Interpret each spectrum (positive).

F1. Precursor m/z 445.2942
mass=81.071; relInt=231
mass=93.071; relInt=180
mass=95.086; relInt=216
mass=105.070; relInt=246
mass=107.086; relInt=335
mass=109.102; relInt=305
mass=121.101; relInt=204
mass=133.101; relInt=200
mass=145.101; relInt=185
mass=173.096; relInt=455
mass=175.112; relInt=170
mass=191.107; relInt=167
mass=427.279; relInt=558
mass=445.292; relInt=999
Small ions: 145.101 C11H13+, 133.101 C10H13+, 121.101 C9H13+, 109.102 C8H13+, 107.086 C8H11+, 105.070 C8H9+, 95.086 C7H11+. Eluted at 305 s.

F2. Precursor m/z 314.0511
mass=119.086; relInt=142; ion=C9H11+
mass=129.071; relInt=49; ion=C10H9+
mass=133.101; relInt=96; ion=C10H13+
mass=143.008; relInt=50
mass=145.101; relInt=75; ion=C11H13+
mass=157.101; relInt=122; ion=C12H13+
mass=171.117; relInt=132; ion=C13H15+
mass=193.032; relInt=127; ion=C10H9O2S+
mass=199.149; relInt=65
mass=222.059; relInt=72; ion=C11H12NO2S+ (loss of C2H4O2S)
mass=268.046; relInt=65; ion=C12H14NO2S2+ (loss of CH2O2)
mass=281.073; relInt=69; ion=C13H15NO4S+•
mass=314.052; relInt=999; ion=precursor
Best ion formula, uncertain: C13H16NO4S2+. A better scan would help confirm this. Confidence 0.69. Eluted at 301 s.
Structure candidates for C13H15NO4S2 [M+H]+, most likely first: Rentiapril, O=C(O)C1CSC(c2ccccc2O)N1C(=O)CCS 0.18; not listed 0.82

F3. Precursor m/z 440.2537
mass=70.071; relInt=53
mass=95.086; relInt=73; ion=C7H11+
mass=97.101; relInt=53; ion=C7H13+
mass=109.101; relInt=80; ion=C8H13+
mass=135.117; relInt=59; ion=C10H15+
mass=136.112; relInt=260; ion=C9H14N+
mass=152.071; relInt=144; ion=C8H10NO2+
mass=159.117; relInt=53; ion=C12H15+
mass=194.081; relInt=157; ion=C10H12NO3+
mass=227.153; relInt=56
mass=269.166; relInt=144; ion=C17H21N2O+
mass=287.175; relInt=610
mass=315.170; relInt=999; ion=C18H23N2O3+
mass=316.173; relInt=55
Best ion formula, uncertain: C25H34N3O4+. This ion alone may not settle the call. Confidence 0.77. Eluted at 304 s.

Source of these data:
Organism or sample type: Rattus norvegicus
Acquired on: Q Exactive
Study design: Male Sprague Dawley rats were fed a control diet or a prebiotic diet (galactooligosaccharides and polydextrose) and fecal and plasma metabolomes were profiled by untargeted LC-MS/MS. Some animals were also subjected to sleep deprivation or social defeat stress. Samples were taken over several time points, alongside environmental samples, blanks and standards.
Time: time point 4
Sleep: ad libitum
Extract: methanol-water methanol-water (1:1)
Latitude and longitude as deposited: 42.06 N, 87.67 W
Treatment: control diet
Method: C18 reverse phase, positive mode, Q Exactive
Material: feces
Strain: Sprague Dawley
Data set: ONR Primary - Stool and Plasma
Keywords: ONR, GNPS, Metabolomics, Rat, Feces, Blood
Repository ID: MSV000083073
